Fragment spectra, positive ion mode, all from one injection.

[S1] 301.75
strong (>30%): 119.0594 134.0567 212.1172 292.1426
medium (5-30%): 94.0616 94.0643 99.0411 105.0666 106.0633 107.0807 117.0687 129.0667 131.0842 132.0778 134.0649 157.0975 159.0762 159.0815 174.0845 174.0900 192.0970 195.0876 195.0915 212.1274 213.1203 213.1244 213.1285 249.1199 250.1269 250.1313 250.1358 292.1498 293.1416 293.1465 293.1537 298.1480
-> No annotation. Elutes at 15.1 min.

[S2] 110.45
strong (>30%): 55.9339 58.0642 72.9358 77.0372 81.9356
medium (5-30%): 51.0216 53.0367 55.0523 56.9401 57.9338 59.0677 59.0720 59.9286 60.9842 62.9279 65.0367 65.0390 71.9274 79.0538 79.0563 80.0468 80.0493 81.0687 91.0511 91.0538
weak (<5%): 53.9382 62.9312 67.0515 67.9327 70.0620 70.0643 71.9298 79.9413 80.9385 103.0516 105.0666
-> No annotation. Elutes at 15.2 min.

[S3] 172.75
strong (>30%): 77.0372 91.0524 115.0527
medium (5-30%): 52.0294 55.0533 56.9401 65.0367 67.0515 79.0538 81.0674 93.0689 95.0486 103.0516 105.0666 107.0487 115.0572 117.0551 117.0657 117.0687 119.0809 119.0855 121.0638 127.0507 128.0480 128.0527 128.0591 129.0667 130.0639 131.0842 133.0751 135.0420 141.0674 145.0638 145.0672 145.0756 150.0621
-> Unassigned. Elutes at 15.2 min.

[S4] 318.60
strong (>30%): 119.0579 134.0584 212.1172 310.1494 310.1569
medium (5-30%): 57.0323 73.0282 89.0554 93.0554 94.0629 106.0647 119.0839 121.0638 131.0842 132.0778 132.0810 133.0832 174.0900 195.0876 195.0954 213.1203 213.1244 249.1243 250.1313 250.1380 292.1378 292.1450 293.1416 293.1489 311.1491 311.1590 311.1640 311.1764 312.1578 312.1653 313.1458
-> Small ions: 73.0282 C3H5O2+. Elutes at 15.2 min.

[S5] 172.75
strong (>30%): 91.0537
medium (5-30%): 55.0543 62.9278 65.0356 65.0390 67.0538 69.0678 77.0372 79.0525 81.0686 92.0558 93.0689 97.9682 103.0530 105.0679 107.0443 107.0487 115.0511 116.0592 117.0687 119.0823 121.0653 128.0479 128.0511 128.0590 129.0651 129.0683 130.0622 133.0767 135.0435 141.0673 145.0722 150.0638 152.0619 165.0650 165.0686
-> Unknown. Elutes at 15.2 min.

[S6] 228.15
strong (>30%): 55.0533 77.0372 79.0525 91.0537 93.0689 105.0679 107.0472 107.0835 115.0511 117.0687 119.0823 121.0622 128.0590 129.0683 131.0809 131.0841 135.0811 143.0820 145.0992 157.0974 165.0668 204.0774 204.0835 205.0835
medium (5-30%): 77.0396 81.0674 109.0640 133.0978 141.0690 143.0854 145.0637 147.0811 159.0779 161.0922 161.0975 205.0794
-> Unassigned. Elutes at 15.2 min.

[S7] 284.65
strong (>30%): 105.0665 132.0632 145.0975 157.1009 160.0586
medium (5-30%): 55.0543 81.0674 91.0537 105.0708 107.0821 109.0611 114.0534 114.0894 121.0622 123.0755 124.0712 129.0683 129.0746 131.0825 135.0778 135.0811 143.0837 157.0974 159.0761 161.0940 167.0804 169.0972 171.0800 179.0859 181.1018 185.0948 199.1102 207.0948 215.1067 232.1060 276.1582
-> Small ions: 55.0543 C4H7+. Elutes at 15.2 min.

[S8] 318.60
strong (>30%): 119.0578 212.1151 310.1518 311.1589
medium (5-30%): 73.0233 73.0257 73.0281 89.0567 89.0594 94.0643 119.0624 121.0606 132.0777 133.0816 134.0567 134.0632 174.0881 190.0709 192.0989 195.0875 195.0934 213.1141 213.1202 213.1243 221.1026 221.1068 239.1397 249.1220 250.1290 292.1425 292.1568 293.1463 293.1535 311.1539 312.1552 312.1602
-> Small ions: 89.0594 C4H9O2+, 73.0281 C3H5O2+. Elutes at 15.2 min.

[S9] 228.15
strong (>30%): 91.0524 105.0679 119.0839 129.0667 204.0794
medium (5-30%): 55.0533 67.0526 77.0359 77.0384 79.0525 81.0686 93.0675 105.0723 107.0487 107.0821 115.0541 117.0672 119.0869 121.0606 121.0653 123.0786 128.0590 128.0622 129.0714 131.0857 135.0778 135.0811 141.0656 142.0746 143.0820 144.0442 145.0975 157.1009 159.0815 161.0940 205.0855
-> Small ions: 115.0541 C9H7+, 77.0384 C6H5+. Elutes at 15.2 min.

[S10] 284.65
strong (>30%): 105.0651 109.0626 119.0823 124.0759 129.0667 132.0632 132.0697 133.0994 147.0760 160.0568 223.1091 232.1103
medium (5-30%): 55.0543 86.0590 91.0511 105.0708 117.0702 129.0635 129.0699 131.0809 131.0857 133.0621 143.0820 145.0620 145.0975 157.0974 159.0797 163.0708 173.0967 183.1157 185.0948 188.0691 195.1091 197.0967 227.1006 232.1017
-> Small ions: 55.0543 C4H7+. Elutes at 15.2 min.

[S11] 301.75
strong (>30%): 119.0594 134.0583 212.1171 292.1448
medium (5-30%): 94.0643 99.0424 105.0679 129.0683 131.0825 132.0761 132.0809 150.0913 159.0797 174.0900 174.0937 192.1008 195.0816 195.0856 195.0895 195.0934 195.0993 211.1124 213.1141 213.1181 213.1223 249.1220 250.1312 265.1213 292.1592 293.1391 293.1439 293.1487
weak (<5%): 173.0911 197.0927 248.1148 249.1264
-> No annotation. Elutes at 15.2 min.

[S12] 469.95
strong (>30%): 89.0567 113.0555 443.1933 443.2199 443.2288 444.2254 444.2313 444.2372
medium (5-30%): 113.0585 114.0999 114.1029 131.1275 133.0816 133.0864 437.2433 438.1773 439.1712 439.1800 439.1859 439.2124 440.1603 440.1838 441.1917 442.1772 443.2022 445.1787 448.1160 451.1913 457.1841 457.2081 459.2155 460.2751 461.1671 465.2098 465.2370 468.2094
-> Small ions: 114.1029 C5H12N3+. Elutes at 15.2 min.

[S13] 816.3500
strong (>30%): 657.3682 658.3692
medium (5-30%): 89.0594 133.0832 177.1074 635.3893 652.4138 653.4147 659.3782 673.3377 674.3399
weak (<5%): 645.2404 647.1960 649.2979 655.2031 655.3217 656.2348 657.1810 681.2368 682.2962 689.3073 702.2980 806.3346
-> Small ions: 89.0594 C4H9O2+. Elutes at 15.2 min.

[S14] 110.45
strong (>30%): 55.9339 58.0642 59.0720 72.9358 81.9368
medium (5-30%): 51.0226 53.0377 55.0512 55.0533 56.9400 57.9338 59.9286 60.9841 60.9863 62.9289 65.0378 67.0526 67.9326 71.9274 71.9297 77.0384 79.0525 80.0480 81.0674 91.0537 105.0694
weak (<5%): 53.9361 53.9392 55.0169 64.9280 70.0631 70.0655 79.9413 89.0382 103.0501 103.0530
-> Not annotated. Elutes at 15.2 min.

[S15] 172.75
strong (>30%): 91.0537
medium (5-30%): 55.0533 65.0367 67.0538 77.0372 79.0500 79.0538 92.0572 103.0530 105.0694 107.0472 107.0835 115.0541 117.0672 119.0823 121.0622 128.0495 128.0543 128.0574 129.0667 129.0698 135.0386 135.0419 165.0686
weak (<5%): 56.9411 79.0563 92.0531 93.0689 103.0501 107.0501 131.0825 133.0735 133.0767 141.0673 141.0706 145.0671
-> Not annotated. Elutes at 15.2 min.

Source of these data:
Species named by the depositors: Water
Preparation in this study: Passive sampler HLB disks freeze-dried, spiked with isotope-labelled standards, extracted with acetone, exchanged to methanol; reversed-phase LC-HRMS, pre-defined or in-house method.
Method: in-house method, reversed-phase LC-HRMS
Material: river water passive sampler extract
MassIVE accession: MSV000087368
